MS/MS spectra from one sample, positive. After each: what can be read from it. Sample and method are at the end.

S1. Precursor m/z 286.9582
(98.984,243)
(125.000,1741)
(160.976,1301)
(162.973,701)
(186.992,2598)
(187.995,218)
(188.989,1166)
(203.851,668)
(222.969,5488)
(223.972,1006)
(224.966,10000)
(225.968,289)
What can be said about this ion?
The ion is C6H13Cl3O4P+. The selected precursor is its M+2 isotope peak. RT = 13.0 min

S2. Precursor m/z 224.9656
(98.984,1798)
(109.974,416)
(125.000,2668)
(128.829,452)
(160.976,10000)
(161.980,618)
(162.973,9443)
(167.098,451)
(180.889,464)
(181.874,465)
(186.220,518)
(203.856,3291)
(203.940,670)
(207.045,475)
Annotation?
Reads as inorganic or metal-containing ion. Confidence 0.80. RT = 13.0 min

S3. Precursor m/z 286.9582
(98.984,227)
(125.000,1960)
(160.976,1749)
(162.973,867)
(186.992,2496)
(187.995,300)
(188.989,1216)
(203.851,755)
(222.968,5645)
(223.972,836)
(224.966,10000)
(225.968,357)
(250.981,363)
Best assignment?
Ion formula probably C6H13Cl3O4P+. The selected precursor is its M+2 isotope peak. Confidence 0.89. RT = 13.1 min

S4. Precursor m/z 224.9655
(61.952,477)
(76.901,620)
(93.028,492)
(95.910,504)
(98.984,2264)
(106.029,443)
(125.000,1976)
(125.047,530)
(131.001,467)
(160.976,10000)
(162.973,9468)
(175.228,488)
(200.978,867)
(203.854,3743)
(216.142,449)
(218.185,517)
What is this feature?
Reads as inorganic or metal-containing ion. Confidence 0.80. RT = 13.1 min

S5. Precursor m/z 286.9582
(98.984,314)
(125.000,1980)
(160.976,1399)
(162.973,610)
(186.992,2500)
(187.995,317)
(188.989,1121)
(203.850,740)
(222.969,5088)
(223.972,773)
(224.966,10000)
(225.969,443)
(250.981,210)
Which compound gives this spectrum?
Reads as inorganic or metal-containing ion. Confidence 0.80. RT = 13.1 min

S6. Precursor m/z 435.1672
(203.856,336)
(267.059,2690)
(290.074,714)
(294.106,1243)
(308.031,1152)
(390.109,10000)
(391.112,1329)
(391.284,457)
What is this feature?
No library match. Candidate ion formulas, none certain: C18H28N4NaO5S+ (score 0.09, explains 74%). Losses from the precursor: C2H7N to 390.109. RT = 13.3 min

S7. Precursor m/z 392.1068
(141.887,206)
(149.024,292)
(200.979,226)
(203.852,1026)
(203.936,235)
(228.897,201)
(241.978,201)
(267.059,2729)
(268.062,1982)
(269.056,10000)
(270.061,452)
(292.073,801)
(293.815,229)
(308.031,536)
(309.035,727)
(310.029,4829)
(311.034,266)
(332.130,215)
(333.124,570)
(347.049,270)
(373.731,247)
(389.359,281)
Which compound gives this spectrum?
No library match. Candidate ion formulas, none certain: C15H19N3NaO8+ (score 0.15, explains 49%). RT = 13.4 min

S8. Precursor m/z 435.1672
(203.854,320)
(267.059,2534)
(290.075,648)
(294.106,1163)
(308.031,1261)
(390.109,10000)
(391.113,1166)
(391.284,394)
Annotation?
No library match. Candidate ion formulas, none certain: C18H28N4NaO5S+ (score 0.13, explains 75%). Losses from the precursor: C2H7N to 390.109. RT = 13.4 min

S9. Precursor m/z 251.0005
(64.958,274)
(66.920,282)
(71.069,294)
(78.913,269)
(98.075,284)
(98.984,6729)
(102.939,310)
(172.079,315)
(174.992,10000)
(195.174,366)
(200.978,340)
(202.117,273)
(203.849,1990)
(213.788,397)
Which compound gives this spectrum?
The ion is C6H14Cl2O4P+. May be an in-source fragment. RT = 13.5 min

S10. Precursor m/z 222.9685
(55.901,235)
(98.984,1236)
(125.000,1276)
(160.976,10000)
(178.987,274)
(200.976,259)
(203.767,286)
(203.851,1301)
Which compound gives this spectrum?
Ion formula probably C4H10Cl2O4P+. Class: Organic phosphoric acids and derivatives. May be an in-source fragment. Confidence 0.71. RT = 13.7 min

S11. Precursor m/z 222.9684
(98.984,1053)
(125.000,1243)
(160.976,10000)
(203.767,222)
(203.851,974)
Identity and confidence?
Ion formula probably C4H10Cl2O4P+. Class: Organic phosphoric acids and derivatives. May be an in-source fragment. Confidence 0.71. RT = 14.0 min

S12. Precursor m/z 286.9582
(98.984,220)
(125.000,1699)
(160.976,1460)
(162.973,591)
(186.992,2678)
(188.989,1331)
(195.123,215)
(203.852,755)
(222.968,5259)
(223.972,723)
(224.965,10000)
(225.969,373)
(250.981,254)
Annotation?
Ion formula probably C6H13Cl3O4P+. The selected precursor is its M+2 isotope peak. RT = 14.2 min

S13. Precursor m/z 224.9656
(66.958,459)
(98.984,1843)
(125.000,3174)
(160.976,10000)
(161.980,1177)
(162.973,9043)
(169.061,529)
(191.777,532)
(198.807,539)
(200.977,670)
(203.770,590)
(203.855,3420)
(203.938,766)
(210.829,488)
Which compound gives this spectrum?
Reads as inorganic or metal-containing ion. Confidence 0.80. RT = 14.3 min

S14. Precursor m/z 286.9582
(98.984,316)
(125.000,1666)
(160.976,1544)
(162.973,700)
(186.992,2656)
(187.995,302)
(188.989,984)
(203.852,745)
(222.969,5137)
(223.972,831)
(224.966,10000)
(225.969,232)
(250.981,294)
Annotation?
The ion is C6H13Cl3O4P+. The selected precursor is its M+2 isotope peak. Confidence 0.91. RT = 14.4 min

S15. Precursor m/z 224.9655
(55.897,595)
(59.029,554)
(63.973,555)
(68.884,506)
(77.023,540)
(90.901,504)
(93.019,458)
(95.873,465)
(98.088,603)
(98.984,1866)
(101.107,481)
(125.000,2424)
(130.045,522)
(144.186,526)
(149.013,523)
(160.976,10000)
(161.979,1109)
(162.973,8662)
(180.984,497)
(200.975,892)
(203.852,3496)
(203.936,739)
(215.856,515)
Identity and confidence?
Reads as inorganic or metal-containing ion. Confidence 0.80. RT = 14.4 min

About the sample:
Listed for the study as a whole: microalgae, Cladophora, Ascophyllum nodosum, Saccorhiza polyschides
Mass spectrometer: LTQ Orbitrap
Preparation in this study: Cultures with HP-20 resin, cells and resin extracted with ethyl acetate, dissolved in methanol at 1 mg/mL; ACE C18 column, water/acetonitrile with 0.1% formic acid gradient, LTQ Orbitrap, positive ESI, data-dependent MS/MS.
Run details: strain: CCAP 940-1C; material: microalgal culture extract; extract: ethyl acetate
Study: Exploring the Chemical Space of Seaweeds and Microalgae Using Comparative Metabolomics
